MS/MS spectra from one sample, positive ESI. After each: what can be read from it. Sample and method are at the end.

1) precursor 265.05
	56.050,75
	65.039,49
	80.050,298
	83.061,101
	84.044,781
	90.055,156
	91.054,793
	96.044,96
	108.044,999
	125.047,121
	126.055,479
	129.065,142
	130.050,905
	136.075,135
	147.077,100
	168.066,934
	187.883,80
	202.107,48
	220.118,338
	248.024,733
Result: By mass alone: 168.066 C8H10NO3+, 147.077 C5H11N2O3+, 136.075 C8H10NO+, 130.050 C5H8NO3+, 126.055 C6H8NO2+, 108.044 C6H6NO+, 96.044 C5H6NO+, 90.055 C3H8NO2+, 84.044 C4H6NO+, 83.061 C4H7N2+, 80.050 C5H6N+, 56.050 C3H6N+. No confident formula. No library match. RT 492 s.

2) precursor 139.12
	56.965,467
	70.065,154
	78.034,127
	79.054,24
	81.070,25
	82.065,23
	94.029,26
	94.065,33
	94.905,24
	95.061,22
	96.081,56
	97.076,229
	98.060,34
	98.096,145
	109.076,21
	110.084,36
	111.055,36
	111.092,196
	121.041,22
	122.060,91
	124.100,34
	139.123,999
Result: No confident formula. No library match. RT 491 s.

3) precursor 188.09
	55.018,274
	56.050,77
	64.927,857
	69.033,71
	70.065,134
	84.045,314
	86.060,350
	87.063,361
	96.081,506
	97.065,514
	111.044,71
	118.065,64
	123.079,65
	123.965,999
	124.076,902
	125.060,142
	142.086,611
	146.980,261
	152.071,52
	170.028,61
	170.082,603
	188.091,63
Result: By mass alone: 142.086 C7H12NO2+, 125.060 C7H9O2+, 124.076 C7H10NO+, 111.044 C6H7O2+, 97.065 C6H9O+, 96.081 C6H10N+, 84.045 C4H6NO+, 69.033 C4H5O+. No confident formula. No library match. RT 492 s.

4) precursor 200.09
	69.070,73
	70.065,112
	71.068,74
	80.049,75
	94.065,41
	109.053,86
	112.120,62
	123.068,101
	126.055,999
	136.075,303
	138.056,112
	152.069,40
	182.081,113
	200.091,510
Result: By mass alone: 136.075 C8H10NO+, 126.055 C6H8NO2+, 80.049 C5H6N+, 70.065 C4H8N+, 69.070 C5H9+. No confident formula. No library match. RT 491 s.

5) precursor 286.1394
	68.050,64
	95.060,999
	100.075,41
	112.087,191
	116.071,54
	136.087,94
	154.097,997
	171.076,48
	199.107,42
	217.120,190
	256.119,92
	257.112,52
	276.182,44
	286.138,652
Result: By mass alone: 154.097 C7H12N3O+, 136.087 C7H10N3+, 116.071 C5H10NO2+, 112.087 C5H10N3+, 95.060 C5H7N2+, 68.050 C4H6N+. No confident formula. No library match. RT 491 s.

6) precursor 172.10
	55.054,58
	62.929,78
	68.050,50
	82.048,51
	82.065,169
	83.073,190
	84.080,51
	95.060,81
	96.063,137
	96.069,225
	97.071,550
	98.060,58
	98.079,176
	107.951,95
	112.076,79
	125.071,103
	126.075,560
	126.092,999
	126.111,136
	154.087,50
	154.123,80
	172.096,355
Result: No confident formula. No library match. RT 491 s.

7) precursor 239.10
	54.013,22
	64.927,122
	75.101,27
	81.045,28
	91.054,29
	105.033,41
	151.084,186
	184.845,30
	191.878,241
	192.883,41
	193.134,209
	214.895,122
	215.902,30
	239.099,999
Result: By mass alone: 81.045 C4H5N2+. No confident formula. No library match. RT 492 s.

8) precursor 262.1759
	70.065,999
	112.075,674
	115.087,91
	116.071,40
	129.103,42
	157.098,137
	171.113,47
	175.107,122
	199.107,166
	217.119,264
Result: By mass alone: 157.098 C7H13N2O2+, 115.087 C5H11N2O+, 112.075 C6H10NO+, 70.065 C4H8N+. No confident formula. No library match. RT 490 s.

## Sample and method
Sample origin: Homo sapiens
Acquired on: Q Exactive
Preparation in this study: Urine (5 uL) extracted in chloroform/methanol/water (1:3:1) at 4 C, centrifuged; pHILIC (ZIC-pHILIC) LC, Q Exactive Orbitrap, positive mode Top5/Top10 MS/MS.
Method: pHILIC, Q Exactive, positive mode MS/MS
Extract: chloroform/methanol/water (1:3:1)
Material: urine
Clinical group: resistant hypertension patients
Smoking: ExSmoker
Data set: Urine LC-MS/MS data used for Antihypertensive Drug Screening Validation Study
